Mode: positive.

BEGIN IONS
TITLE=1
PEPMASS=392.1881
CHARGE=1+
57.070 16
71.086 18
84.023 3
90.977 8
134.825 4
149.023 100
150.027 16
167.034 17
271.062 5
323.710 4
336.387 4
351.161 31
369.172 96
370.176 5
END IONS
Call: Fragments with one fitting formula: 71.086 C5H11+, 57.070 C4H9+. tR 410 s.

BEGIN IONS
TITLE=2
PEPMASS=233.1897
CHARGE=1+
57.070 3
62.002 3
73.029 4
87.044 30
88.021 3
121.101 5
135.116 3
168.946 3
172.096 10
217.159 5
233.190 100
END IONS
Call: The ion is C16H25O+. A better scan would help confirm this. tR 410 s.

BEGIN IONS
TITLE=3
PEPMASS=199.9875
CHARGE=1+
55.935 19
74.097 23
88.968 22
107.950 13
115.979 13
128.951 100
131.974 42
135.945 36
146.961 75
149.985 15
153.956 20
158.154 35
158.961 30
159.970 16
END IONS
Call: Reads as inorganic or metal-containing ion. (p = 0.80). tR 410 s.

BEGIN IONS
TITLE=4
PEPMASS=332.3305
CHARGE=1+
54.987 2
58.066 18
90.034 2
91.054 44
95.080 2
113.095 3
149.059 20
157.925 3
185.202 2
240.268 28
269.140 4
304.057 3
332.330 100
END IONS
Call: Likely Benzyl-dimethyl-tetradecylammonium, CCCCCCCCCCCCCC[N+](C)(C)Cc1ccccc1 or a close isomer (C23H42N, [M]+). (p = 0.74). tR 412 s.
Candidates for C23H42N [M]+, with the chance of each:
- Benzyl-dimethyl-tetradecylammonium, CCCCCCCCCCCCCC[N+](C)(C)Cc1ccccc1 (0.74)
- none of these (0.26)
Assigned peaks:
- 58.066 C3H8N+
- 91.054 C7H7+
- 240.268 C16H34N+ (C7H8 lost)
- 332.330 C23H42N+ (precursor)

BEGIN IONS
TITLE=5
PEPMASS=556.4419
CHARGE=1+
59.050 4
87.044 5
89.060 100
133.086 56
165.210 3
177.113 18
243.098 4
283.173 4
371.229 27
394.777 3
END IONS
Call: Likely Octaethylene glycol monododecyl ether, CCCCCCCCCCCCOCCOCCOCCOCCOCCOCCOCCOCCO or a close isomer (C28H58O9, [M+NH4]+). (p = 0.74). tR 413 s.
Candidates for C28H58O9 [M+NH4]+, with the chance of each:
- Octaethylene glycol monododecyl ether, CCCCCCCCCCCCOCCOCCOCCOCCOCCOCCOCCOCCO (0.74)
- none of these (0.26)
Assigned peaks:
- 59.050 C3H7O+
- 87.044 C4H7O2+
- 89.060 C4H9O2+
- 133.086 C6H13O3+
- 177.113 C8H17O4+
- 371.229 C16H35O9+

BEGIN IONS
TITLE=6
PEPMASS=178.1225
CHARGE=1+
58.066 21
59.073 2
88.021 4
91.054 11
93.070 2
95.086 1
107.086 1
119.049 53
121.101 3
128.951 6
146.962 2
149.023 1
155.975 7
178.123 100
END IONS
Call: Likely formula C11H16NO ([M]+, ion C11H16NO+). (p = 0.87). tR 413 s.
Candidates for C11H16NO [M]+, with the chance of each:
- (2-formylphenyl)methyl-trimethylazanium, C[N+](C)(C)Cc1ccccc1C=O (0.26)
- trimethyl(phenacyl)azanium, C[N+](C)(C)CC(=O)c1ccccc1 (0.14)
- (3-formylphenyl)methyl-trimethylazanium, C[N+](C)(C)Cc1cccc(C=O)c1 (0.12)
- (4-formylphenyl)methyl-trimethylazanium, C[N+](C)(C)Cc1ccc(C=O)cc1 (0.10)
- none of these (0.38)
Assigned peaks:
- 58.066 C3H8N+
- 91.054 C7H7+ (C4H9NO lost)
- 119.049 C8H7O+ (C3H9N lost)
- 121.101 C9H13+ (C2H3NO lost)
- 178.123 C11H16NO+ (precursor)

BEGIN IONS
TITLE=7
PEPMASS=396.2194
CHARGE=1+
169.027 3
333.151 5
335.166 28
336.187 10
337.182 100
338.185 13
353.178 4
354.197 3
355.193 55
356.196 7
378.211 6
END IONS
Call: Candidate ion formulas, none certain: C21H34NO4S+ 0.62. If right, neutral C21H33NO4S, [M+H]+. Under C21H34NO4S+: main product ions: 378.211 C21H32NO3S+, 355.193 C19H31O4S+, 337.182 C19H29O3S+, 335.166 C19H27O3S+, 333.151 C19H25O3S+. tR 414 s.

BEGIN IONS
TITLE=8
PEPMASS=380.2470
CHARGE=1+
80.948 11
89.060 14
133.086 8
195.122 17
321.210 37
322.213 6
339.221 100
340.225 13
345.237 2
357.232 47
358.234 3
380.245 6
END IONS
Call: Fragments with one fitting formula: 133.086 C6H13O3+, 89.060 C4H9O2+. tR 414 s.

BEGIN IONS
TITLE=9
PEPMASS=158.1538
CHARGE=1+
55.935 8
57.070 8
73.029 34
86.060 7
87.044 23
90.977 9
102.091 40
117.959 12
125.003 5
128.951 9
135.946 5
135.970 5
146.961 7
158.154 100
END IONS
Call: Likely formula C9H19NO ([M+H]+, ion C9H20NO+). tR 415 s.

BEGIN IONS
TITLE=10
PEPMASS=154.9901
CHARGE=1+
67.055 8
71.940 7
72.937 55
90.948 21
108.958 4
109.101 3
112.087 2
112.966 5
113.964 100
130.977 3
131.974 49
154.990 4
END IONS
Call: Reads as inorganic or metal-containing ion. (p = 0.80). tR 416 s.

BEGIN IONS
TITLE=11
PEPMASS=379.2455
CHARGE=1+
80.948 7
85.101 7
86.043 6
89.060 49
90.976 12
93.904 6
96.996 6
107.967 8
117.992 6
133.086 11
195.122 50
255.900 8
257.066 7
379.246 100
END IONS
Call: Best ion formula, uncertain: C20H36NaO5+. Another ion of the same compound would help confirm this. (p = 0.87). tR 417 s.
Assigned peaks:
- 85.101 C6H13+
- 195.122 C8H19O5+
- 379.246 C20H36NaO5+ (precursor)

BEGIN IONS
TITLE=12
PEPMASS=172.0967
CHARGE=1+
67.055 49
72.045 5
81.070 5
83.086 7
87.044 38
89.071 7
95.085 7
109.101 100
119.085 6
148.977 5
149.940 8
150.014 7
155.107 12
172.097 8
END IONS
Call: Best ion formula, uncertain: C8H14NO3+. tR 417 s.

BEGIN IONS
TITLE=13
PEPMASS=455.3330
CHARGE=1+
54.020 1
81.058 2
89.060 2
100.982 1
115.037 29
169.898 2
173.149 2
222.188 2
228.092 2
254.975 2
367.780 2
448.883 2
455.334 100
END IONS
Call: The ion is C24H48NaO6+. A better scan would help confirm this. (p = 0.92). tR 417 s.
Assigned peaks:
- 115.037 C3H8NaO3+
- 455.334 C24H48NaO6+ (precursor)

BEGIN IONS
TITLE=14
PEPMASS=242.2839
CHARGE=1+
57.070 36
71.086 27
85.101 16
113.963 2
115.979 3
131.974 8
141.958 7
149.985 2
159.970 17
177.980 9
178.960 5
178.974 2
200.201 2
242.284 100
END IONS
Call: The ion is C16H36N+. A better scan would help confirm this. (p = 0.96). tR 418 s.
Assigned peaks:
- 57.070 C4H9+
- 71.086 C5H11+
- 85.101 C6H13+
- 242.284 C16H36N+ (precursor)

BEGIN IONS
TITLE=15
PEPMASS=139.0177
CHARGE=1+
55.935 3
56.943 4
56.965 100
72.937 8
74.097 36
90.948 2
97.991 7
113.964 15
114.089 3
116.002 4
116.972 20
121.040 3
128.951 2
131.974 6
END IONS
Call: Reads as inorganic or metal-containing ion. (p = 0.80). tR 418 s.

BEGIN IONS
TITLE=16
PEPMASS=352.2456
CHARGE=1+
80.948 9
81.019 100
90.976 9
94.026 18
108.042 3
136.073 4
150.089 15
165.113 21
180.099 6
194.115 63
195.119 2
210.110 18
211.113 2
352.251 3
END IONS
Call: Likely formula C18H35NO4 ([M+Na]+, ion C18H35NNaO4+). (p = 0.77). tR 418 s.
Candidates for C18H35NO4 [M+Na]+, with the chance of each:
- CCCCCCCCC1OOC(CCCCCCCC(N)=O)O1 (in silico) (0.19)
- none of these (0.81)
Assigned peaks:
- 81.019 CH5O4+
- 94.026 C3H5NNaO+
- 150.089 C7H13NNaO+
- 165.113 C7H17O4+
- 180.099 C8H15NNaO2+
- 194.115 C9H17NNaO2+
- 210.110 C9H17NNaO3+

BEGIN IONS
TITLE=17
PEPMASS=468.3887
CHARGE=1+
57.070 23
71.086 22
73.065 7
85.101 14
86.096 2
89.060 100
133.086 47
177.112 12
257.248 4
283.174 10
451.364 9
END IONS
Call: Tentatively Hexaethylene glycol monododecyl ether, CCCCCCCCCCCCOCCOCCOCCOCCOCCOCCO or a related isomer (C24H50O7, [M+NH4]+). Class: Organooxygen compounds. (p = 0.56). tR 421 s.
Candidates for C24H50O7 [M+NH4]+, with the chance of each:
- Hexaethylene glycol monododecyl ether, CCCCCCCCCCCCOCCOCCOCCOCCOCCOCCO (0.56)
- none of these (0.44)
Assigned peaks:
- 57.070 C4H9+
- 71.086 C5H11+
- 73.065 C4H9O+
- 85.101 C6H13+
- 283.174 C12H27O7+
- 451.364 C24H51O7+ (NH3 lost)

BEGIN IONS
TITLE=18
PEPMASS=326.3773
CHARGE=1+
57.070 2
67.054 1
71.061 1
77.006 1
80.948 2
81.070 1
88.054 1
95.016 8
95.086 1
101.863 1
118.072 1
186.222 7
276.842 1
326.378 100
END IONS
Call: The ion is C22H48N+. tR 421 s.

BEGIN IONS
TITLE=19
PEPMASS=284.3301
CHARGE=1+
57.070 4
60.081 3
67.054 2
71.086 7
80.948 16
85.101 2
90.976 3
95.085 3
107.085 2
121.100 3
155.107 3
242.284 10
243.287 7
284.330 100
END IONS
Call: The ion is C19H42N+. A better scan would help confirm this. tR 422 s.

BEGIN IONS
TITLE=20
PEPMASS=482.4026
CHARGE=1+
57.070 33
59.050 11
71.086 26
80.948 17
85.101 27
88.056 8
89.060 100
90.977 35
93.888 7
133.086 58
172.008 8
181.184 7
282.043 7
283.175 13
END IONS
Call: Best ion formula, uncertain: C25H56NO7+. A better scan would help confirm this. (p = 0.73). tR 422 s.
Candidates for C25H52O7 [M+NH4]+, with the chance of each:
- CCCCCCCCCCCCCOCCOCCOCCOCCOCCOCCO (0.18)
- CCCCCCCCCCCC(C)OCCOCCOCCOCCOCCOCCO (in silico) (0.04)
- none of these (0.78)
Assigned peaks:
- 57.070 C4H9+
- 59.050 C3H7O+
- 71.086 C5H11+
- 85.101 C6H13+
- 283.175 C12H27O7+

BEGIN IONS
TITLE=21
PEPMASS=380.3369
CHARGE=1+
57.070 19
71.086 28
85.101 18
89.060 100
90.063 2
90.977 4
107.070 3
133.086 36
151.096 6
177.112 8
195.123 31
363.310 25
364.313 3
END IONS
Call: Likely 3,6,9,12-Tetraoxatetracosan-1-ol, CCCCCCCCCCCCOCCOCCOCCOCCO or a close isomer (C20H42O5, [M+NH4]+). (p = 0.80). tR 423 s.
Candidates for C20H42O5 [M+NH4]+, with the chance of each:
- 3,6,9,12-Tetraoxatetracosan-1-ol, CCCCCCCCCCCCOCCOCCOCCOCCO (0.80)
- 2-[2-[2-[2-(5-methylundecoxy)ethoxy]ethoxy]ethoxy]ethanol, CCCCCCC(C)CCCCOCCOCCOCCOCCO (0.05)
- none of these (0.15)
Assigned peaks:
- 57.070 C4H9+
- 71.086 C5H11+
- 85.101 C6H13+
- 151.096 C6H15O4+
- 195.123 C8H19O5+
- 363.310 C20H43O5+ (NH3 lost)

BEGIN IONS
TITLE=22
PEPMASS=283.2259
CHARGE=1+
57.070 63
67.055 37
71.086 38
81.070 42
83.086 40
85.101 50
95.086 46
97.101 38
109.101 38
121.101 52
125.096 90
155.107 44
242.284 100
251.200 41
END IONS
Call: Best ion formula, uncertain: C17H31O3+. A better scan would help confirm this. (p = 0.79). tR 423 s.
Assigned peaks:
- 57.070 C4H9+
- 67.055 C5H7+
- 71.086 C5H11+
- 81.070 C6H9+
- 83.086 C6H11+
- 85.101 C6H13+
- 95.086 C7H11+
- 97.101 C7H13+
- 109.101 C8H13+
- 121.101 C9H13+
- 125.096 C8H13O+
- 155.107 C9H15O2+
- 251.200 C16H27O2+ (CH4O lost)

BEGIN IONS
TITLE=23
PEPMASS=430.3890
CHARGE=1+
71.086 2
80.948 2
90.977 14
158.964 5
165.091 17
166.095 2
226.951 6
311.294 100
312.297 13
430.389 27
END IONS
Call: Tentatively bis(2-hydroxyethyl)-methyl-(2-octadecanoyloxyethyl)azanium, CCCCCCCCCCCCCCCCCC(=O)OCC[N+](C)(CCO)CCO or a related isomer (C25H52NO4, [M]+). (p = 0.58). tR 424 s.
Candidates, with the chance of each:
- bis(2-hydroxyethyl)-methyl-(2-octadecanoyloxyethyl)azanium, CCCCCCCCCCCCCCCCCC(=O)OCC[N+](C)(CCO)CCO as [M]+ (0.58)
- 2-(2-prop-2-enoxyethoxy)ethyl octadecanoate, C=CCOCCOCCOC(=O)CCCCCCCCCCCCCCCCC as [M+NH4]+ (0.04)
- 2-[2-[2-(methylamino)ethoxy]ethoxy]ethyl octadecanoate, CCCCCCCCCCCCCCCCCC(=O)OCCOCCOCCNC as [M+H]+ (0.03)
- none of these (0.35)
Assigned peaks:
- 165.091 C10H13O2+
- 311.294 C20H39O2+
- 430.389 C25H52NO4+ (precursor)

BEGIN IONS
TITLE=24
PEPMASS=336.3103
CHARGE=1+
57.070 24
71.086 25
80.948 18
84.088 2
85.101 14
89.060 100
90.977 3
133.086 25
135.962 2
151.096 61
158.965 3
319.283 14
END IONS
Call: Likely Triethylene Glycol Monododecyl Ether, CCCCCCCCCCCCOCCOCCOCCO or a close isomer (C18H38O4, [M+NH4]+). Class: Organooxygen compounds. (p = 0.78). tR 424 s.
Candidates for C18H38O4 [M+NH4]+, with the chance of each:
- Triethylene Glycol Monododecyl Ether, CCCCCCCCCCCCOCCOCCOCCO (0.78)
- 2-[2-[2-(10-methylundecoxy)ethoxy]ethoxy]ethanol, CC(C)CCCCCCCCCOCCOCCOCCO (0.03)
- none of these (0.19)
Assigned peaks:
- 57.070 C4H9+
- 71.086 C5H11+
- 85.101 C6H13+
- 151.096 C6H15O4+
- 319.283 C18H39O4+ (NH3 lost)

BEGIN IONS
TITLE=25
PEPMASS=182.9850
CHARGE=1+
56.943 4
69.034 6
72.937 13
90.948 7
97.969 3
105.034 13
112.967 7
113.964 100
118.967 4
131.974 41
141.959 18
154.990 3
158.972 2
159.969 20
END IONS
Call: Reads as inorganic or metal-containing ion. (p = 0.80). tR 426 s.

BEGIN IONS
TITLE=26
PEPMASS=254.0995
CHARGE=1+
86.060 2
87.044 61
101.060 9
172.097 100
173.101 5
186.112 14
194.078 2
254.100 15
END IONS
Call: [M+Na]+ of C10H17NO5; best candidate, uncertain: 2-[acetyl(2-acetyloxyethyl)amino]ethyl acetate, CC(=O)OCCN(CCOC(C)=O)C(C)=O. (p = 0.65). tR 428 s.
Candidates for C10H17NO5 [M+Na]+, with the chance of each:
- 2-[acetyl(2-acetyloxyethyl)amino]ethyl acetate, CC(=O)OCCN(CCOC(C)=O)C(C)=O (0.65)
- none of these (0.35)
Assigned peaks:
- 87.044 C4H7O2+
- 101.060 C5H9O2+
- 172.097 C8H14NO3+ (C2H3NaO2 lost)
- 186.112 C9H16NO3+ (CHNaO2 lost)
- 254.100 C10H17NNaO5+ (precursor)

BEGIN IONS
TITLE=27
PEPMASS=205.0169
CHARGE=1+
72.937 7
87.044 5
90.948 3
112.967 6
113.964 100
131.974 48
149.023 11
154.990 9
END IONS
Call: Reads as inorganic or metal-containing ion. (p = 0.80). tR 429 s.

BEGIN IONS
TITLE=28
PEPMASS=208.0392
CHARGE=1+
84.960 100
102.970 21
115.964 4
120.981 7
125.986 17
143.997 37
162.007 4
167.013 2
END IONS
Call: Probably not a sample metabolite as such: calcium adduct ion, CaC7H10N3O2+. (p = 0.80). tR 430 s.

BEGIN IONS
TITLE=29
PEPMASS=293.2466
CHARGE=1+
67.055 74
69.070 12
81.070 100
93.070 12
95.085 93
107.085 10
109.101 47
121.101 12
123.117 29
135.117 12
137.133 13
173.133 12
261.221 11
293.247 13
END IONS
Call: A weak lead: FA 18:3 methyl ester, C19H32O2, [M+H]+. (p = 0.84). tR 431 s.
Assigned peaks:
- 67.055 C5H7+
- 69.070 C5H9+
- 81.070 C6H9+
- 93.070 C7H9+
- 95.085 C7H11+
- 107.085 C8H11+
- 109.101 C8H13+
- 121.101 C9H13+
- 123.117 C9H15+
- 135.117 C10H15+
- 137.133 C10H17+
- 261.221 C18H29O+ (CH4O lost)
- 293.247 C19H33O2+ (precursor)

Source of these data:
Organism: Mus musculus
Acquired on: Q Exactive
Preparation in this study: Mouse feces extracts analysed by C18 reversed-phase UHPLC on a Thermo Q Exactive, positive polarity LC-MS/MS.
Medium: high-fat diet
Material: feces
Genotype: Fpr1 knockout
Data set: SEED - Fpr1
